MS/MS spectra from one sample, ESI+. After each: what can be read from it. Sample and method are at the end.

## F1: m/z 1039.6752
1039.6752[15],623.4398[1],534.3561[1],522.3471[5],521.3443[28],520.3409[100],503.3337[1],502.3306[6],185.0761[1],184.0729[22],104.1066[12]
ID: Tentative composition C52H101N2O14P2+. Much of the strong signal is not assigned to this ion. It comes off at 6.8 min.

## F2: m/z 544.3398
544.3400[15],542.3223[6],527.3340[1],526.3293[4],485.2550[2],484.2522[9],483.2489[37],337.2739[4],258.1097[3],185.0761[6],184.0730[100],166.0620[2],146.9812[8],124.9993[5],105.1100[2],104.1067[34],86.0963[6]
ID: Probably LPC 20:4, C28H50NO7P, as [M+H]+. It comes off at 6.9 min.
Peak assignments: 86.0963 = C5H12N+; 104.1067 = C5H14NO+; 124.9993 = C2H6O4P+; 184.0730 = C5H15NO4P+; 337.2739 = C21H37O3+; 526.3293 = C28H49NO6P+ loss of H2O; 544.3400 = precursor

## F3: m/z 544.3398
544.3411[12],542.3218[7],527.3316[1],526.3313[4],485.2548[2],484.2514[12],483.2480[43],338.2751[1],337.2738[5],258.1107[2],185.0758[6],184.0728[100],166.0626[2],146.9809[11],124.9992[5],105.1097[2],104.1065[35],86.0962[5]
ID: Probably LPC 20:4, C28H50NO7P, as [M+H]+. It comes off at 6.9 min.
Peak assignments: 86.0962 = C5H12N+; 104.1065 = C5H14NO+; 124.9992 = C2H6O4P+; 184.0728 = C5H15NO4P+; 337.2738 = C21H37O3+; 544.3411 = precursor

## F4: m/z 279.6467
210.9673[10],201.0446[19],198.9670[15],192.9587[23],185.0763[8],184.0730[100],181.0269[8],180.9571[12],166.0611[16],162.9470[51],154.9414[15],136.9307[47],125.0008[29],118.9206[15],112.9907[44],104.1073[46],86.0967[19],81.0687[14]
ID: Reads as inorganic or metal-containing ion. A better scan would help confirm this. It comes off at 6.9 min.

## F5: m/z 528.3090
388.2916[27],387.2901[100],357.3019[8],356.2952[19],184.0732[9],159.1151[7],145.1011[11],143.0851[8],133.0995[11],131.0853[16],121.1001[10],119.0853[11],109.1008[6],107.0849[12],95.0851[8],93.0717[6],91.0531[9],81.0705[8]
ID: Composition C27H47NO7P+; not identified further. It comes off at 7.0 min.

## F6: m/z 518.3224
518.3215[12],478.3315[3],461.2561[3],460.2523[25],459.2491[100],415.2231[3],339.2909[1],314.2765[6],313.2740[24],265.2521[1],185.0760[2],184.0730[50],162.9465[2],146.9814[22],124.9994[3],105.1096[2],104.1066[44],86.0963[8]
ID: Composition C24H50NNaO7P+; not identified further. Class: Glycerophospholipids. It comes off at 7.1 min.
Peak assignments: 86.0963 = C5H12N+; 104.1066 = C5H14NO+; 146.9814 = C2H5NaO4P+; 518.3215 = precursor

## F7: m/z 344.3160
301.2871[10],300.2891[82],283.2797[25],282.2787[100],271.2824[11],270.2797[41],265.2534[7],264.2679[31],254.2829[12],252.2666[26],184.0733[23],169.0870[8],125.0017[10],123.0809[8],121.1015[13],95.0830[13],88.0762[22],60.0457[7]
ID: No confident formula. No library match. It comes off at 7.1 min.

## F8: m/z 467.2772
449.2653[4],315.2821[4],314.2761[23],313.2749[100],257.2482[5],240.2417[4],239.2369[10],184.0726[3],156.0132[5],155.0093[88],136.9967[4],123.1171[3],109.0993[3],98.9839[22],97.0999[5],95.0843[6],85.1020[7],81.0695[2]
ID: Tentative composition C22H44O8P+. This ion alone may not settle the call. It comes off at 7.1 min.

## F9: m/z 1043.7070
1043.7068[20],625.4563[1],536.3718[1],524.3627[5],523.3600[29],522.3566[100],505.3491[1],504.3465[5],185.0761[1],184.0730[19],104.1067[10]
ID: Composition C52H105N2O14P2+; not identified further. Much of the strong signal is not assigned to this ion. It comes off at 7.2 min.

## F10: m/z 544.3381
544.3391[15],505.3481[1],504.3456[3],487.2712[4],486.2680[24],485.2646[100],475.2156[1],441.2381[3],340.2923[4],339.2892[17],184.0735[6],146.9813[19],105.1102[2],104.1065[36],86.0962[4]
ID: Composition C26H52NNaO7P+; not identified further. It comes off at 7.2 min.

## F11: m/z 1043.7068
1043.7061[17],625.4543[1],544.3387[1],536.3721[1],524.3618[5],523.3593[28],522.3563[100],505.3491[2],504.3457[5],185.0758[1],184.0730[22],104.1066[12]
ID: Composition C52H105N2O14P2+; not identified further. Much of the strong signal is not assigned to this ion. It comes off at 7.2 min.

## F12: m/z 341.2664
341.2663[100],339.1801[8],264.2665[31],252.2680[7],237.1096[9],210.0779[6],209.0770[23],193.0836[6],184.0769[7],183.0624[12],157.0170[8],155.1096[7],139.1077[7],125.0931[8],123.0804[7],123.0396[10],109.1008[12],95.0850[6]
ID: Small ions: 123.0804 C8H11O+, 109.1008 C8H13+, 95.0850 C7H11+. No confident formula. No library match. It comes off at 7.5 min.

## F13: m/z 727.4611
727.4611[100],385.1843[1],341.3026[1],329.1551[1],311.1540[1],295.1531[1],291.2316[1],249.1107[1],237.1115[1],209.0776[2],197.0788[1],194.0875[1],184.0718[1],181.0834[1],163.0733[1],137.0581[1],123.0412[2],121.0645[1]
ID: Small ions: 121.0645 C8H9O+. No confident formula. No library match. It comes off at 7.6 min.

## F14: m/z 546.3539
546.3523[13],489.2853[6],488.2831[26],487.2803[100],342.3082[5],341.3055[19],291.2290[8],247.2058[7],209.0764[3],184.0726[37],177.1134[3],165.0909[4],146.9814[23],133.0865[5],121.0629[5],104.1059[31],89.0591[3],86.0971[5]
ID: A weak lead: LPC 18:0, C26H54NO7P, [M+Na]+. It comes off at 7.7 min.

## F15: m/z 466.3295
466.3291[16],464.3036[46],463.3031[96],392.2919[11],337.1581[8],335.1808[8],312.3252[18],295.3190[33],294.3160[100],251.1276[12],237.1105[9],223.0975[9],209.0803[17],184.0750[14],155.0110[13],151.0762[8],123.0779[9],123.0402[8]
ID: Composition C23H49NO6P+; not identified further. This ion alone may not settle the call. It comes off at 7.8 min.

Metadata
Source given for the study: food metagenome
Acquired on: maXis
Study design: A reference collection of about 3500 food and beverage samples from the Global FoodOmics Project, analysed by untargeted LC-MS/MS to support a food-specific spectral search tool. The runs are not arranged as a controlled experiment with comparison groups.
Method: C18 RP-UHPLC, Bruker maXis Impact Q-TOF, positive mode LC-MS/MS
Extract: ethanol
Material: food and beverage
Project: Global Foodomics dataset 3500
Accession: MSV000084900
